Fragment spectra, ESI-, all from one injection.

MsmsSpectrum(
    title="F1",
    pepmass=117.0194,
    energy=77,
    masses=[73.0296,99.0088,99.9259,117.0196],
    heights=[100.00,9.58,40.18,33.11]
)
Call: Tentatively Succinic acid, O=C(O)CCC(=O)O (C4H6O4, [M-H]-). RT 737 s.
Peak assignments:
m/z 73.0296 C3H5O2-
m/z 99.0088 C4H3O3-
m/z 117.0196 precursor
Possible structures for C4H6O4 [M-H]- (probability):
Succinic acid, O=C(O)CCC(=O)O (0.60)
not listed (0.40)

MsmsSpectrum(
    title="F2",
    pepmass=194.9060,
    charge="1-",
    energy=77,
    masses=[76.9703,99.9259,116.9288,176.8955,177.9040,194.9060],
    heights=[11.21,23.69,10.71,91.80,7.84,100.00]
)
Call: Likely inorganic or metal-containing ion. RT 739 s.

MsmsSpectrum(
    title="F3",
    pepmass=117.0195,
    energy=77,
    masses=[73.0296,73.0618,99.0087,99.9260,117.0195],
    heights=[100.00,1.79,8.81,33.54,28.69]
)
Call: Tentatively Succinic acid, O=C(O)CCC(=O)O (C4H6O4, [M-H]-). RT 734 s.
Peak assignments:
m/z 73.0296 C3H5O2-
m/z 99.0087 C4H3O3-
m/z 117.0195 precursor
Possible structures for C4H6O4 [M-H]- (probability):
Succinic acid, O=C(O)CCC(=O)O (0.60)
not listed (0.40)

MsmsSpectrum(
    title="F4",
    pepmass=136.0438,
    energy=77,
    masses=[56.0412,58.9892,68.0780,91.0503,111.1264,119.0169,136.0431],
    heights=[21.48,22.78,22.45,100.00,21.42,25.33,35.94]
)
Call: Ion formula probably C4H10NO2S-. A better scan would help confirm this. RT 734 s.

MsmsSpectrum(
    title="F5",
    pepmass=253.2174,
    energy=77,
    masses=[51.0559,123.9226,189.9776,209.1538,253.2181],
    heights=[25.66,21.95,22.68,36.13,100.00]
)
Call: Ion C16H29O2-, likely [M-H]- of C16H30O2; structure open. RT 737 s.

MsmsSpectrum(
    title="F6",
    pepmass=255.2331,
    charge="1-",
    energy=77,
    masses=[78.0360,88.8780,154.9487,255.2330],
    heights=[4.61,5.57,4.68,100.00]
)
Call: Ion formula C16H31O2-; adduct and structure open. RT 736 s.

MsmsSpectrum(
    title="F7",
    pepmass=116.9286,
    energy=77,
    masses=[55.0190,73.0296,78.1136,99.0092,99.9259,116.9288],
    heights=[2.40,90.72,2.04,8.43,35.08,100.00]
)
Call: Unassigned. The spectrum may be mixed. RT 737 s.

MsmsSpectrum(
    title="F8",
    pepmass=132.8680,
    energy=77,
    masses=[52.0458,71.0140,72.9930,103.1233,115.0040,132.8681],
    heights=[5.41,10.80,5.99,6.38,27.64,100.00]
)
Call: Unassigned. RT 739 s.

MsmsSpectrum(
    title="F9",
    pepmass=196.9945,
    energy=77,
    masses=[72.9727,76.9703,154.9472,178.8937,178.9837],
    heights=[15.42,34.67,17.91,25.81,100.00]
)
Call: Likely inorganic or metal-containing ion. RT 738 s.

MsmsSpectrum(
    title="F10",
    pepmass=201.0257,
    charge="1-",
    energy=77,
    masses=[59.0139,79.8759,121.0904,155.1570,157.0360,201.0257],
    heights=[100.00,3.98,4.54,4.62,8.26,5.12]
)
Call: Formula candidates: C5H13O4S2- 0.12. RT 737 s.

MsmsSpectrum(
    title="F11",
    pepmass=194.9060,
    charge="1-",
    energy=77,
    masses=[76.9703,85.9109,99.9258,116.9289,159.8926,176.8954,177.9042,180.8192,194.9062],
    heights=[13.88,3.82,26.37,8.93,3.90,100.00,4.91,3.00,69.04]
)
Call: Likely inorganic or metal-containing ion. RT 735 s.

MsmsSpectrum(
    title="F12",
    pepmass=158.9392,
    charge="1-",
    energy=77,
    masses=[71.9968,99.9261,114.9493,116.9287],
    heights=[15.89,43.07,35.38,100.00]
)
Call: Likely metal adduct ion. RT 739 s.

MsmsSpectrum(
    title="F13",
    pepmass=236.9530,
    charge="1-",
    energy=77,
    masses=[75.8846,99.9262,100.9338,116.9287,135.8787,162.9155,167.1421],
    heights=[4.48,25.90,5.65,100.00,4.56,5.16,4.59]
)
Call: Likely inorganic or metal-containing ion. A better scan would help confirm this. RT 737 s.

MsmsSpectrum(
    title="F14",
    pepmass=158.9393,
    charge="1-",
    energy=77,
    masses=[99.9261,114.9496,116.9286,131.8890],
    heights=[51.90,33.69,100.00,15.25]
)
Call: Likely metal adduct ion. RT 735 s.

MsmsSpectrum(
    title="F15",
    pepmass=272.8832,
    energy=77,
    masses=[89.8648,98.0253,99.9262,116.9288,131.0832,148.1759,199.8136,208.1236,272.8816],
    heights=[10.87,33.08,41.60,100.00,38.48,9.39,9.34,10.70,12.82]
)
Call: Likely inorganic or metal-containing ion. A better scan would help confirm this. The spectrum may be mixed. RT 739 s.

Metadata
Species: Escherichia coli
Instrument: Thermo Orbitrap Exploris 240
Sample: material: bacterial cell pellet; strain: clinical isolate; treatment: untreated growth control; time: 2 h; sample source: E coli bacteria medium supernatant
Project: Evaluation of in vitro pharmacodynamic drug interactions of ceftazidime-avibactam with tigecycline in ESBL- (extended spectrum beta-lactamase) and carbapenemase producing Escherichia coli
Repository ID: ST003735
